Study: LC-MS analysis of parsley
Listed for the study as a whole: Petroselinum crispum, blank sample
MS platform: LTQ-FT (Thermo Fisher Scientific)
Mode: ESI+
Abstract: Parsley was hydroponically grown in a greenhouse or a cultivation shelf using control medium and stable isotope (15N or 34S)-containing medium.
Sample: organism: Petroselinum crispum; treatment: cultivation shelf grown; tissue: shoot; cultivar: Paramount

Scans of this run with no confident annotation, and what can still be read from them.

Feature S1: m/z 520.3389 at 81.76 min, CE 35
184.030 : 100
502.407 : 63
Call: Ion formula probably C26H51NO7P+. A better scan would help confirm this.

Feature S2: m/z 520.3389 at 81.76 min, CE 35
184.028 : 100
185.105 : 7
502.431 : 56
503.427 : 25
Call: Ion formula probably C26H51NO7P+. A better scan would help confirm this.
Annotated peaks: m/z 184.028 C8H9O3P+•

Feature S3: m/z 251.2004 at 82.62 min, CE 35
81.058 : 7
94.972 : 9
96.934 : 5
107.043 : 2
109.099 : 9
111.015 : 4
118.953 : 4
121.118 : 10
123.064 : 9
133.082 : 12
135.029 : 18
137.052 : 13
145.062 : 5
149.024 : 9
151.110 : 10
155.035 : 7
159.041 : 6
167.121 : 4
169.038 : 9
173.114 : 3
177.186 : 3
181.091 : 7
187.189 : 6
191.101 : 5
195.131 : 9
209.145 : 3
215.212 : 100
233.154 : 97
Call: Ion formula probably C16H27O2+. The call may need more than this one scan. Much of the strong signal is not assigned to this ion.

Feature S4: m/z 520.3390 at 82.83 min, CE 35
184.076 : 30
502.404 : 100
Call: Ion formula probably C26H51NO7P+. A better scan would help confirm this. Much of the strong signal is not assigned to this ion.

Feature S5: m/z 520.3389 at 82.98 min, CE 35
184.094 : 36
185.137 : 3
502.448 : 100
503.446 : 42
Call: Ion formula probably C26H51NO7P+. A better scan would help confirm this. Much of the strong signal is not assigned to this ion.

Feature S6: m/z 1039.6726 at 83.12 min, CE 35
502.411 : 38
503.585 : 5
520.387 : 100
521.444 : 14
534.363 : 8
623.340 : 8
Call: Ion formula probably C52H101N2O14P2+. Another ion of the same compound would help confirm this. Much of the strong signal is not assigned to this ion.

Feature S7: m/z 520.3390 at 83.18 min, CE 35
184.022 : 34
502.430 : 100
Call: Ion formula probably C26H51NO7P+. A better scan would help confirm this. Much of the strong signal is not assigned to this ion.

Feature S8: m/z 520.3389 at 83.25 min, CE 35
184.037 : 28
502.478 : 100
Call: Ion formula probably C26H51NO7P+. A better scan would help confirm this. Much of the strong signal is not assigned to this ion.

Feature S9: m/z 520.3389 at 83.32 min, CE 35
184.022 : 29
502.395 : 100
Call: Ion formula probably C26H51NO7P+. A better scan would help confirm this. Much of the strong signal is not assigned to this ion.

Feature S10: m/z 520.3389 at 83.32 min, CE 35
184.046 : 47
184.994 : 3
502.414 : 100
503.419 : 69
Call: Ion formula probably C26H51NO7P+. Much of the strong signal is not assigned to this ion.

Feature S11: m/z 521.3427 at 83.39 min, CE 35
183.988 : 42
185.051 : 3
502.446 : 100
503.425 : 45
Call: Ion formula probably C26H51NO7P+. The selected precursor is its M+1 isotope peak.

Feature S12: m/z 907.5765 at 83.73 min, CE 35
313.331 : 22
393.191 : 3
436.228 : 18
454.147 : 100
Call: A weak lead: LPE 16:0, C21H44NO7P, [2M+H]+. Another ion of the same compound would help confirm this.
Annotated peaks: m/z 436.228 C30H30NO2+

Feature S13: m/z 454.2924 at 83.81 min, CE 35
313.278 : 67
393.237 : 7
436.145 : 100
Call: Ion formula probably C21H45NO7P+. Much of the strong signal is not assigned to this ion.

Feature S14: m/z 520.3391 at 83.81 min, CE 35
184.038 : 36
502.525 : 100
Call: Ion formula probably C26H51NO7P+. A better scan would help confirm this. Much of the strong signal is not assigned to this ion.

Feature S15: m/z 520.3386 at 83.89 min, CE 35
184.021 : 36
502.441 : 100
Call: Ion formula probably C26H51NO7P+. A better scan would help confirm this. Much of the strong signal is not assigned to this ion.
